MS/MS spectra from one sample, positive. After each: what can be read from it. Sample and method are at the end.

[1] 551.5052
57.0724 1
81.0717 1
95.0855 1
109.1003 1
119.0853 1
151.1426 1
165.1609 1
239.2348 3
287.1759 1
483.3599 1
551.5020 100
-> Fragments with one fitting formula: 119.0853 C9H11+, 109.1003 C8H13+, 95.0855 C7H11+. Retention time: 9.6 min.

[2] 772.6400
161.1324 3 C12H17+
184.0726 10 C9H12O4+•
473.3637 4 C30H49O4+
499.3787 11 C32H51O4+
501.3951 11 C32H53O4+
527.4125 2
549.4885 43
700.6579 3 C46H86NO3+ (C2O3 lost)
772.6439 100 C48H86NO6+ (precursor)
-> Ion formula probably C48H86NO6+. Retention time: 9.3 min.

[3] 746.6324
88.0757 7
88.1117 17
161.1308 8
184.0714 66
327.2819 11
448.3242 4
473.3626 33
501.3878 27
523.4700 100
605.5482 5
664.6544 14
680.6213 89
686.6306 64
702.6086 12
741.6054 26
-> Fragments with one fitting formula: 88.1117 C5H14N+, 88.0757 C4H10NO+. Retention time: 9.3 min.

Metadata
Source: Homo sapiens
Preparation in this study: Serum lipid extraction.
Material: serum
Clinical group: benign multiple sclerosis
Method: LC-QTOF positive mode
Dataset: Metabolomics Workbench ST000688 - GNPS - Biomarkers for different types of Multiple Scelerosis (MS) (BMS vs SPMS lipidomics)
